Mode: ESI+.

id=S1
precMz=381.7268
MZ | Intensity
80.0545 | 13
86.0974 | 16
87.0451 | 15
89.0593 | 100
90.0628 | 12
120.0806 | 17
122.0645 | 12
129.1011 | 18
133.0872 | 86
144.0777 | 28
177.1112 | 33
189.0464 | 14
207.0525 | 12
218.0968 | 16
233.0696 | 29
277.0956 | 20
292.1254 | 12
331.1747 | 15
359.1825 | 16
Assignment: Low-mass fragments fit 120.0806 C8H10N+, 89.0593 C4H9O2+. It comes off at 218 s.

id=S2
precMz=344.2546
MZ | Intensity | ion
70.0656 | 4 | 
72.0814 | 13 | C4H10N+
74.0616 | 4 | 
84.0823 | 9 | 
86.0967 | 100 | C5H12N+
87.1008 | 7 | 
120.0805 | 6 | C8H10N+
129.1003 | 5 | 
132.1020 | 7 | C6H14NO2+
142.1231 | 11 | C8H16NO+
169.1327 | 4 | 
185.1651 | 45 | C10H21N2O+
186.1660 | 4 | 
187.1441 | 9 | C9H19N2O2+
197.1255 | 5 | 
199.1786 | 19 | 
213.1619 | 4 | 
215.1392 | 6 | C10H19N2O3+
231.1691 | 11 | 
233.1477 | 11 | 
245.1836 | 4 | 
265.0861 | 4 | 
Assignment: Tentatively Val-Leu-Ile, CCC(C)C(NC(=O)C(CC(C)C)NC(=O)C(N)C(C)C)C(=O)O or a related isomer (C17H33N3O4, [M+H]+). It comes off at 185 s.
Possible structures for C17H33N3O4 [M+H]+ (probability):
  Val-Ile-Ile, CCC(C)C(NC(=O)C(NC(=O)C(N)C(C)C)C(C)CC)C(=O)O (0.06)
  Val-Ile-Leu, CCC(C)C(NC(=O)C(N)C(C)C)C(=O)NC(CC(C)C)C(=O)O (0.04)
  Val-Leu-Ile, CCC(C)C(NC(=O)C(CC(C)C)NC(=O)C(N)C(C)C)C(=O)O (0.03)
  none of these (0.87)

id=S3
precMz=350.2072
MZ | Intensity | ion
84.0827 | 11 | 
86.0966 | 100 | C5H12N+
87.0999 | 6 | 
120.0809 | 91 | C8H10N+
121.0843 | 6 | 
129.1001 | 6 | 
136.0411 | 5 | 
136.0777 | 5 | 
148.0731 | 5 | 
157.1337 | 58 | C8H17N2O+
166.0865 | 23 | C9H12NO2+
170.0645 | 7 | 
191.1156 | 6 | 
Assignment: Tentatively Ile-Ala-Phe, CCC(C)C(N)C(=O)NC(C)C(=O)NC(Cc1ccccc1)C(=O)O or a related isomer (C18H27N3O4, [M+H]+). Likely class: Polypeptides. It comes off at 192 s.
Possible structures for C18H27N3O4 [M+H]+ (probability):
  Ile-Ala-Phe, CCC(C)C(N)C(=O)NC(C)C(=O)NC(Cc1ccccc1)C(=O)O (0.70)
  Leu-Ala-Phe, CC(C)CC(N)C(=O)NC(C)C(=O)NC(Cc1ccccc1)C(=O)O (0.06)
  none of these (0.24)

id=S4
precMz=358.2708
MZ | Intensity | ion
86.0971 | 100 | C5H12N+
87.1002 | 10 | 
120.0806 | 3 | 
129.1003 | 2 | 
159.0645 | 4 | 
165.0763 | 2 | 
199.1805 | 35 | C11H23N2O+
200.1838 | 2 | 
227.1734 | 4 | 
245.1842 | 12 | 
Assignment: C18H36N3O4+; most likely C18H35N3O4 as [M+H]+. No structure assigned. It comes off at 207 s.
Possible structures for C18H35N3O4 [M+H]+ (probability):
  Leu-leu-leu, CC(C)CC(N)C(=O)NC(CC(C)C)C(=O)NC(CC(C)C)C(=O)O (0.15)
  Ile-Ile-Ile, CCC(C)C(N)C(=O)NC(C(=O)NC(C(=O)O)C(C)CC)C(C)CC (0.04)
  none of these (0.81)

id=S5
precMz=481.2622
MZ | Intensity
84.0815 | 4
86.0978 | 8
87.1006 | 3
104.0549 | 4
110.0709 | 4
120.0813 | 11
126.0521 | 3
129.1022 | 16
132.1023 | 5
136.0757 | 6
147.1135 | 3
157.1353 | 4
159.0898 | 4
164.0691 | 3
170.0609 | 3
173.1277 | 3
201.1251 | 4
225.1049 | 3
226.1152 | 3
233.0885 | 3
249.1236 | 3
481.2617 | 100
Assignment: Low-mass fragments fit 147.1135 C6H15N2O2+, 136.0757 C8H10NO+, 132.1023 C6H14NO2+, 129.1022 C6H13N2O+, 120.0813 C8H10N+, 110.0709 C5H8N3+. It comes off at 189 s.

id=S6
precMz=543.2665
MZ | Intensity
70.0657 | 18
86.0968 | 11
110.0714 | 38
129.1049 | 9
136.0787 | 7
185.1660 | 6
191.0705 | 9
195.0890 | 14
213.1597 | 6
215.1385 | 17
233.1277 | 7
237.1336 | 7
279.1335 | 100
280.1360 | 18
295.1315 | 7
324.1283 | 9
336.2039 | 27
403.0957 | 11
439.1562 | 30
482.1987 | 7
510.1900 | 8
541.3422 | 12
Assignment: Low-mass fragments fit 110.0714 C5H8N3+, 86.0968 C5H12N+, 70.0657 C4H8N+. It comes off at 174 s.

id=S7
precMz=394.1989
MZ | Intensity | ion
70.0665 | 5 | 
86.0969 | 10 | C5H12N+
87.0563 | 8 | C3H7N2O+
91.0524 | 5 | 
110.0710 | 5 | C5H8N3+
120.0815 | 100 | C8H10N+
121.0850 | 7 | 
129.1038 | 13 | 
130.0652 | 22 | C9H8N+
130.0864 | 5 | C6H12NO2+
132.1020 | 5 | C6H14NO2+
136.0760 | 6 | C8H10NO+
172.0755 | 9 | C11H10NO+
175.0860 | 27 | C10H11N2O+
176.0885 | 7 | 
200.0734 | 6 | 
200.1382 | 11 | 
217.0966 | 14 | C12H13N2O2+
218.0825 | 6 | C12H12NO3+
234.1227 | 13 | 
235.1107 | 20 | 
279.1730 | 6 | 
Assignment: C19H28N3O6+; most likely C19H27N3O6 as [M+H]+. No structure assigned. Likely class: Polypeptides. It comes off at 193 s.
Possible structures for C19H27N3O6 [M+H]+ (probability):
  Asp-Phe-Ile, CCC(C)C(NC(=O)C(Cc1ccccc1)NC(=O)C(N)CC(=O)O)C(=O)O (0.08)
  Asp-Phe-Leu, CC(C)CC(NC(=O)C(Cc1ccccc1)NC(=O)C(N)CC(=O)O)C(=O)O (0.06)
  none of these (0.86)

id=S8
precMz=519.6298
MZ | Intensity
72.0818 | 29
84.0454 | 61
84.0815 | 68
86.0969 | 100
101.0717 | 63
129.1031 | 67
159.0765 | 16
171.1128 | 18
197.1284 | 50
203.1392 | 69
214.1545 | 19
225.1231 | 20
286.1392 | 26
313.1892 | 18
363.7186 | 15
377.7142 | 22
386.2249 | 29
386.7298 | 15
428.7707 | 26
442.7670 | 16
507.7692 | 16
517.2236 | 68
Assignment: Low-mass fragments fit 171.1128 C8H15N2O2+, 159.0765 C6H11N2O3+, 86.0969 C5H12N+. It comes off at 189 s.

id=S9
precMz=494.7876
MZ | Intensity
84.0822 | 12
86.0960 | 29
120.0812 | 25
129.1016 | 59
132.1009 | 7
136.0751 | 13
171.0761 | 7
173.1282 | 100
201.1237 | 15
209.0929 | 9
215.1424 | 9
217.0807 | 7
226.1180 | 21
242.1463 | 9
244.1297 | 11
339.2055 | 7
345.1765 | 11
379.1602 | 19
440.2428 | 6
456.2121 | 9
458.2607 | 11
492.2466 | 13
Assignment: Low-mass fragments fit 171.0761 C7H11N2O3+, 120.0812 C8H10N+, 86.0960 C5H12N+. It comes off at 199 s.

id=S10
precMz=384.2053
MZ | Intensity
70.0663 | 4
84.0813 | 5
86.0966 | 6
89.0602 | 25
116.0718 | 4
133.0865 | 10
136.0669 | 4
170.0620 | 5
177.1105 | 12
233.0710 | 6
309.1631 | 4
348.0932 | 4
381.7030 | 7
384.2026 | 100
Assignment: Low-mass fragments fit 133.0865 C6H13O3+, 89.0602 C4H9O2+, 86.0966 C5H12N+, 84.0813 C5H10N+. It comes off at 217 s.

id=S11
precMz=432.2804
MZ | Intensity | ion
70.0667 | 9 | 
84.0818 | 11 | 
86.0968 | 20 | 
89.0599 | 76 | C4H9O2+
120.0798 | 8 | 
129.1021 | 16 | 
130.0663 | 4 | 
132.1021 | 4 | 
133.0861 | 100 | C6H13O3+
134.0905 | 6 | 
136.0757 | 7 | 
141.0675 | 5 | 
155.1192 | 6 | 
169.0624 | 5 | 
173.1279 | 5 | 
177.1114 | 35 | 
187.1424 | 12 | 
215.1362 | 6 | 
217.1178 | 4 | 
221.1365 | 5 | 
229.1565 | 5 | 
415.2532 | 12 | C18H39O10+ (loss of NH3)
Assignment: Composition C18H42NO10+; not identified further. A better scan would help confirm this. It comes off at 180 s.

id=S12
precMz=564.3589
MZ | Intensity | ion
84.0783 | 4 | 
86.0968 | 8 | 
89.0607 | 61 | C4H9O2+ (*CCOCCO)
103.0381 | 8 | 
120.0805 | 5 | 
129.1036 | 7 | 
131.0720 | 5 | 
133.0863 | 100 | C6H13O3+ (*CCOCCOCCO)
134.0900 | 10 | 
175.0971 | 7 | C8H15O4+
177.1120 | 30 | C8H17O4+ (*CCOCCOCCOCCO)
185.0926 | 4 | 
187.1041 | 5 | 
215.1387 | 9 | 
217.1219 | 4 | C14H17O2+
221.1367 | 10 | 
243.1277 | 5 | 
283.1742 | 5 | 
403.0958 | 5 | 
404.1011 | 11 | 
547.3342 | 17 | C24H51O13+ (loss of NH3)
564.3629 | 6 | C24H54NO13+ (precursor)
Assignment: Likely dodecaethylene glycol, OCCOCCOCCOCCOCCOCCOCCOCCOCCOCCOCCOCCO (C24H50O13, [M+NH4]+). A better scan would help confirm this. It comes off at 201 s.
Possible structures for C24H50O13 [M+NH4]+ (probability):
  dodecaethylene glycol, OCCOCCOCCOCCOCCOCCOCCOCCOCCOCCOCCOCCO (0.76)
  COC(COCCOCCOCCOCCOCCOCCOCCOCCOCCOCCO)OC (0.06)
  OCCOCCOCCOCCOCCOCCCCOCCOCCOCCOCCOCCOO (0.04)
  none of these (0.14)

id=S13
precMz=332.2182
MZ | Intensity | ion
60.0476 | 1 | 
84.0806 | 2 | 
86.0974 | 50 | C5H12N+
87.0547 | 4 | 
87.0994 | 2 | 
110.0710 | 4 | 
112.0859 | 1 | 
120.0809 | 4 | 
121.0871 | 1 | 
124.0893 | 1 | 
126.0912 | 1 | 
128.1083 | 13 | 
129.1035 | 4 | 
132.1019 | 4 | C6H14NO2+
136.0774 | 2 | 
148.0834 | 1 | 
173.1285 | 100 | C8H17N2O2+
174.1323 | 9 | 
181.1076 | 2 | 
201.1243 | 4 | C9H17N2O3+
209.1018 | 1 | 
245.1839 | 4 | 
Assignment: C15H30N3O5+; most likely C15H29N3O5 as [M+H]+. No structure assigned. A better scan would help confirm this. It comes off at 178 s.
Possible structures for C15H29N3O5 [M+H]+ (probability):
  Ser-Leu-Leu, CC(C)CC(NC(=O)C(CC(C)C)NC(=O)C(N)CO)C(=O)O (0.06)
  Ser-Leu-Ile, CCC(C)C(NC(=O)C(CC(C)C)NC(=O)C(N)CO)C(=O)O (0.04)
  Ser-Ile-Ile, CCC(C)C(NC(=O)C(NC(=O)C(N)CO)C(C)CC)C(=O)O (0.04)
  Ser-Ile-Leu, CCC(C)C(NC(=O)C(N)CO)C(=O)NC(CC(C)C)C(=O)O (0.03)
  none of these (0.83)

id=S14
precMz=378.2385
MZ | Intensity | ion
74.0609 | 5 | C3H8NO+
84.0802 | 5 | C5H10N+
86.0974 | 24 | C5H12N+
103.0537 | 4 | C8H7+
104.0544 | 18 | 
112.0744 | 4 | 
120.0805 | 100 | C8H10N+
121.0851 | 11 | 
124.1116 | 6 | C8H14N+
129.1018 | 7 | C6H13N2O+
136.0771 | 7 | 
156.0804 | 7 | C11H10N+
169.1334 | 9 | C9H17N2O+
172.1150 | 27 | 
186.0929 | 5 | 
207.1113 | 4 | 
217.1378 | 15 | 
219.1442 | 5 | 
231.1132 | 11 | C13H15N2O2+
233.1656 | 20 | C14H21N2O+
245.1287 | 5 | C14H17N2O2+
245.1831 | 6 | 
Assignment: C20H32N3O4+; most likely C20H31N3O4 as [M+H]+. No structure assigned. It comes off at 204 s.
Possible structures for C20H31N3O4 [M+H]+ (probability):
  Ile-Phe-Val, CCC(C)C(N)C(=O)NC(Cc1ccccc1)C(=O)NC(C(=O)O)C(C)C (0.06)
  Leu-Phe-Val, CC(C)CC(N)C(=O)NC(Cc1ccccc1)C(=O)NC(C(=O)O)C(C)C (0.05)
  none of these (0.89)

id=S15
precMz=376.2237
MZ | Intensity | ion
70.0645 | 7 | C4H8N+
84.0810 | 7 | C5H10N+
86.0976 | 26 | 
110.0724 | 5 | 
116.0709 | 31 | C5H10NO2+
120.0804 | 100 | C8H10N+
121.0863 | 15 | 
129.1033 | 16 | C6H13N2O+
170.0630 | 6 | 
171.1156 | 6 | 
187.1433 | 12 | 
189.1233 | 6 | C8H17N2O3+
197.1286 | 7 | C10H17N2O2+
201.1265 | 8 | 
209.0953 | 6 | 
215.1377 | 16 | 
226.1180 | 5 | C10H16N3O3+
233.1646 | 44 | C14H21N2O+
243.1321 | 9 | 
261.1534 | 7 | 
279.1752 | 7 | 
376.2195 | 8 | C20H30N3O4+ (precursor)
Assignment: Tentatively Leu-Phe-Pro, CC(C)CC(N)C(=O)NC(Cc1ccccc1)C(=O)N1CCCC1C(=O)O or a related isomer (C20H29N3O4, [M+H]+). It comes off at 188 s.
Possible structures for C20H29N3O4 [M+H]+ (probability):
  Leu-Phe-Pro, CC(C)CC(N)C(=O)NC(Cc1ccccc1)C(=O)N1CCCC1C(=O)O (0.24)
  Ile-Phe-Pro, CCC(C)C(N)C(=O)NC(Cc1ccccc1)C(=O)N1CCCC1C(=O)O (0.09)
  Phe-Leu-Pro, CC(C)CC(NC(=O)C(N)Cc1ccccc1)C(=O)N1CCCC1C(=O)O (0.04)
  Phe-Ile-Pro, CCC(C)C(NC(=O)C(N)Cc1ccccc1)C(=O)N1CCCC1C(=O)O (0.04)
  none of these (0.59)

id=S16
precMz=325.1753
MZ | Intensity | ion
83.0861 | 2 | 
86.0959 | 3 | 
120.0819 | 10 | C8H10N+
124.0781 | 5 | 
126.0907 | 6 | C7H12NO+
129.1048 | 3 | 
136.0759 | 43 | C8H10NO+
137.0791 | 2 | 
164.0709 | 100 | C9H10NO2+
165.0728 | 10 | 
170.0594 | 2 | 
182.0821 | 14 | C9H12NO3+
Assignment: Tentative composition C16H25N2O5+. The call may need more than this one scan. It comes off at 191 s.

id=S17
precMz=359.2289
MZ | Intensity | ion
84.0821 | 9 | 
86.0972 | 100 | C5H12N+
87.0558 | 7 | C3H7N2O+
98.0233 | 7 | C4H4NO2+
120.0811 | 13 | C8H10N+
129.1028 | 22 | C6H13N2O+
132.1010 | 23 | 
138.0918 | 12 | C8H12NO+
141.1020 | 51 | C7H13N2O+
155.1181 | 65 | C8H15N2O+
156.1021 | 27 | C8H14NO2+
166.0876 | 19 | 
172.1162 | 16 | 
183.1131 | 45 | C9H15N2O2+
184.1136 | 11 | 
200.1400 | 80 | C9H18N3O2+
201.1230 | 82 | C9H17N2O3+
202.1263 | 11 | 
217.1352 | 14 | 
255.1704 | 6 | C13H23N2O3+
279.1705 | 8 | C15H23N2O3+ (loss of CH8N2O2)
325.1784 | 12 | 
Assignment: Tentatively Asn-Leu-Ile, CCC(C)C(NC(=O)C(CC(C)C)NC(=O)C(N)CC(N)=O)C(=O)O or a related isomer (C16H30N4O5, [M+H]+). It comes off at 176 s.

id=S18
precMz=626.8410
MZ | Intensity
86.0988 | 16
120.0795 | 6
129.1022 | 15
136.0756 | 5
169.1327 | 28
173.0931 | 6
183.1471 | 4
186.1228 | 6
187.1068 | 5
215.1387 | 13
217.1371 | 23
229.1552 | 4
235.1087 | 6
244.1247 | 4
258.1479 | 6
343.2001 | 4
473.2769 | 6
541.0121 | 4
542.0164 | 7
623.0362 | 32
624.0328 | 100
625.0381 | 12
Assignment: Low-mass fragments fit 136.0756 C8H10NO+, 129.1022 C6H13N2O+. It comes off at 211 s.

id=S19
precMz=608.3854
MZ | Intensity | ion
84.0805 | 7 | 
87.0444 | 7 | C4H7O2+
89.0604 | 50 | C4H9O2+ (*CCOCCO)
103.0392 | 5 | C4H7O3+
120.0796 | 7 | 
129.1049 | 5 | 
133.0867 | 100 | C6H13O3+ (*CCOCCOCCO)
134.0881 | 4 | 
136.0752 | 10 | 
164.0713 | 6 | C9H10NO2+
175.0959 | 6 | C8H15O4+
177.1119 | 42 | C8H17O4+ (*CCOCCOCCOCCO)
178.1137 | 3 | 
216.1423 | 4 | 
221.1385 | 10 | C10H21O5+ (*CCOCCOCCOCCOCCO)
229.1536 | 4 | 
230.1570 | 4 | 
265.1605 | 6 | 
309.1875 | 5 | 
591.3585 | 13 | C26H55O14+ (loss of NH3)
592.3690 | 7 | 
608.3764 | 5 | 
Assignment: Likely HO-PEG13-OH, OCCOCCOCCOCCOCCOCCOCCOCCOCCOCCOCCOCCOCCO (C26H54O14, [M+NH4]+). Likely class: Organooxygen compounds. It comes off at 206 s.
Possible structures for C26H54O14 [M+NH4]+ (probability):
  HO-PEG13-OH, OCCOCCOCCOCCOCCOCCOCCOCCOCCOCCOCCOCCOCCO (0.82)
  none of these (0.18)

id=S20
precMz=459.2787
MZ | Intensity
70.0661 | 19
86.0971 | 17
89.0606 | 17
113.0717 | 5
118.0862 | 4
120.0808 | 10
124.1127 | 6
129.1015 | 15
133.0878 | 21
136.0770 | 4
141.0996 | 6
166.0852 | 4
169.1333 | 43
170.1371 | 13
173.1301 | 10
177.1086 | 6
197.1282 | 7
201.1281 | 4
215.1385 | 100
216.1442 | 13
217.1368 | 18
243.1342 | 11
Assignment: Low-mass fragments fit 169.1333 C9H17N2O+, 124.1127 C8H14N+, 120.0808 C8H10N+, 86.0971 C5H12N+. It comes off at 188 s.

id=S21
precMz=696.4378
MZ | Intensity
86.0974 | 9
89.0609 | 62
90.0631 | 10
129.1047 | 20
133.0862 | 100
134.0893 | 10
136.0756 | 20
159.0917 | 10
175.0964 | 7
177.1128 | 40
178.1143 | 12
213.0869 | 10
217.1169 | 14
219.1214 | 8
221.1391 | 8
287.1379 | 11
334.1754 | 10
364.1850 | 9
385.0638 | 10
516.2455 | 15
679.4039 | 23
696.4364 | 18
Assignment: Likely HO-PEG15-OH, OCCOCCOCCOCCOCCOCCOCCOCCOCCOCCOCCOCCOCCOCCOCCO (C30H62O16, [M+NH4]+). It comes off at 215 s.

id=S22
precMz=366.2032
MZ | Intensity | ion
84.0837 | 7 | 
86.0967 | 19 | C5H12N+
120.0817 | 37 | C8H10N+
128.1061 | 5 | 
130.0650 | 10 | C9H8N+
136.0741 | 5 | 
159.0903 | 10 | 
166.0821 | 8 | C4H12N3O4+
170.0605 | 5 | C11H8NO+
173.1284 | 100 | C8H17N2O2+
207.1178 | 5 | C16H15+
Assignment: Tentatively Ser-Leu-Phe, CC(C)CC(NC(=O)C(N)CO)C(=O)NC(Cc1ccccc1)C(=O)O or a related isomer (C18H27N3O5, [M+H]+). Likely class: Polypeptides. It comes off at 198 s.
Possible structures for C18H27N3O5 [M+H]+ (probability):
  Ser-Leu-Phe, CC(C)CC(NC(=O)C(N)CO)C(=O)NC(Cc1ccccc1)C(=O)O (0.26)
  Ser-Ile-Phe, CCC(C)C(NC(=O)C(N)CO)C(=O)NC(Cc1ccccc1)C(=O)O (0.07)
  none of these (0.67)

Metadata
Source: Homo sapiens
MS platform: maXis
Preparation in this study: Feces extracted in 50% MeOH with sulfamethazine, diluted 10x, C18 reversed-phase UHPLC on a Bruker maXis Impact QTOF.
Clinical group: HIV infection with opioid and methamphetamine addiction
Extract: 50% methanol
Material: feces
Treatment: with buffer
Method: C18 RP-UHPLC, Bruker maXis Impact
Dataset: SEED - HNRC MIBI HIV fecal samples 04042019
Tags: CMI, SEED, HIV, fecal, Human
